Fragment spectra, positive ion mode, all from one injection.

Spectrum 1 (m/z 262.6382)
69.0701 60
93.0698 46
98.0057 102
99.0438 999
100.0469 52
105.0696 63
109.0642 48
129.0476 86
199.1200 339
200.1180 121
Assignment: Unknown. Retention 595 s.

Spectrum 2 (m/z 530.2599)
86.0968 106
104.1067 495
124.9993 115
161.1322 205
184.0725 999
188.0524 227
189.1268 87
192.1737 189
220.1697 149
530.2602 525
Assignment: Low-mass fragments fit 161.1322 C12H17+, 104.1067 C5H14NO+, 86.0968 C5H12N+. Retention 609 s.

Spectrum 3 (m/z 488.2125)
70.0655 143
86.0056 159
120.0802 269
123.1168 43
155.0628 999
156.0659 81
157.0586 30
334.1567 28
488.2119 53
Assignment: Best ion formula, uncertain: C26H35ClN3O2S+. Confidence 0.83. Retention 621 s.
Peaks:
70.0655 C4H8N+
86.0056 C3H4NS+
120.0802 C8H10N+
123.1168 C9H15+
155.0628 C7H11N2S+
488.2119 C26H35ClN3O2S+ (precursor)

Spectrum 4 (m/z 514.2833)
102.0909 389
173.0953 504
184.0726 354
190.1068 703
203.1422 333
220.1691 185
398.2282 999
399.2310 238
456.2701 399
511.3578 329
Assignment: No confident match or formula. Retention 635 s.

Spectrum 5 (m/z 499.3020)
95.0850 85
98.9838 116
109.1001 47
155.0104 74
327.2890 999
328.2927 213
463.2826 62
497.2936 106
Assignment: A weak lead: LPG 17:0, C23H47O9P, [M+H]+. Confidence 0.95. Retention 636 s.
Peaks:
95.0850 C7H11+
98.9838 H4O4P+
109.1001 C8H13+
155.0104 C3H8O5P+
327.2890 C20H39O3+ (loss of C3H9O6P)
463.2826 C23H44O7P+ (loss of 2 H2O)

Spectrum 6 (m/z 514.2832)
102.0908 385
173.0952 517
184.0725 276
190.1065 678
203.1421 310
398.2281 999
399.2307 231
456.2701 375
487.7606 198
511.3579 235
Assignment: Unknown. Retention 637 s.

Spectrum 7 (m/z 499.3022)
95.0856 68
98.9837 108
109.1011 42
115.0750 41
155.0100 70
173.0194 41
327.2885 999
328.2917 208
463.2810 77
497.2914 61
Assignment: A weak lead: LPG 17:0, C23H47O9P, [M+H]+. Confidence 0.96. Retention 638 s.
Peaks:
95.0856 C7H11+
98.9837 H4O4P+
109.1011 C8H13+
115.0750 C6H11O2+
155.0100 C3H8O5P+
173.0194 C3H10O6P+
327.2885 C20H39O3+ (loss of C3H9O6P)
463.2810 C23H44O7P+ (loss of 2 H2O)

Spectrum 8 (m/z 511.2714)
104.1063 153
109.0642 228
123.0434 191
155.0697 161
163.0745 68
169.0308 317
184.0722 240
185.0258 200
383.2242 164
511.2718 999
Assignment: Low-mass fragments fit 104.1063 C5H14NO+. Retention 650 s.

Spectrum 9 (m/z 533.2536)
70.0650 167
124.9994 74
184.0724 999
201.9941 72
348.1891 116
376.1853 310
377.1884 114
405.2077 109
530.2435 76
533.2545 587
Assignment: Low-mass fragments fit 70.0650 C4H8N+. Retention 652 s.

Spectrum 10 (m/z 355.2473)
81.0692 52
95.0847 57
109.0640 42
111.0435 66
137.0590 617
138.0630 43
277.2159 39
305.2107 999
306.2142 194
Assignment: Tentative formulas, best first: C20H35O5+ (82% of fragment height). The first would be C20H34O5 as [M+H]+. Under C20H35O5+: fragment formulas: 305.2107 C19H29O3+, 137.0590 C8H9O2+, 111.0435 C6H7O2+, 109.0640 C7H9O+, 95.0847 C7H11+, 81.0692 C6H9+. Retention 653 s.

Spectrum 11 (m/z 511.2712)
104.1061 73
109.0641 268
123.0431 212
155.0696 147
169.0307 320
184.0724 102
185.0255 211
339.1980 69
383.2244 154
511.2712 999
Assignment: Low-mass fragments fit 104.1061 C5H14NO+. Retention 654 s.

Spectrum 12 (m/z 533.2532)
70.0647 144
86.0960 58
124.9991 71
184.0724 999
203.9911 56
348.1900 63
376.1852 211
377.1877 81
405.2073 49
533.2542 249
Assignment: Low-mass fragments fit 86.0960 C5H12N+, 70.0647 C4H8N+. Retention 654 s.

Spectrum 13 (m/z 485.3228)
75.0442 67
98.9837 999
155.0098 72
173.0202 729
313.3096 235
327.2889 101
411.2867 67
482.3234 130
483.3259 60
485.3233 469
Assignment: A weak lead: LPG O-17:0, C23H49O8P, [M+H]+. Confidence 0.61. Retention 656 s.
Peaks:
75.0442 C3H7O2+
98.9837 H4O4P+
155.0098 C3H8O5P+
173.0202 C3H10O6P+
313.3096 C20H41O2+ (loss of C3H9O6P)
327.2889 C20H39O3+ (loss of C3H11O5P)
411.2867 C20H44O6P+ (loss of C3H6O2)
485.3233 C23H50O8P+ (precursor)

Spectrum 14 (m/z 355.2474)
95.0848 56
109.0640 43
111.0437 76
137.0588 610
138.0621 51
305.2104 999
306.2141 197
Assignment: Tentative formulas, best first: C20H35O5+ (79% of fragment height). The first would be C20H34O5 as [M+H]+. Under C20H35O5+: fragment formulas: 305.2104 C19H29O3+, 137.0588 C8H9O2+, 111.0437 C6H7O2+, 109.0640 C7H9O+, 95.0848 C7H11+. Retention 657 s.

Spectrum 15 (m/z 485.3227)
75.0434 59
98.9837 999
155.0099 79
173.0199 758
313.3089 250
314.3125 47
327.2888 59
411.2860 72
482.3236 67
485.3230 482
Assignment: A weak lead: LPG O-17:0, C23H49O8P, [M+H]+. Confidence 0.61. Retention 657 s.
Peaks:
75.0434 C3H7O2+
98.9837 H4O4P+
155.0099 C3H8O5P+
173.0199 C3H10O6P+
313.3089 C20H41O2+ (loss of C3H9O6P)
327.2888 C20H39O3+ (loss of C3H11O5P)
411.2860 C20H44O6P+ (loss of C3H6O2)
485.3230 C23H50O8P+ (precursor)

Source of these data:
Source: Discodermia (sponge)
Preparation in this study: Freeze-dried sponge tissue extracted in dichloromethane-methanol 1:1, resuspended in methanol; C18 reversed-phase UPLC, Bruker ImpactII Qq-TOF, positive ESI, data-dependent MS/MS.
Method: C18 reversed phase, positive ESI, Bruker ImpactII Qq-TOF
Setting: Solomon Islands
Extract: dichloromethane-methanol (1:1)
Material: frozen sponge tissue
Title: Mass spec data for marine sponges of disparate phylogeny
Keywords: Marine sponge, Natural products
Accession: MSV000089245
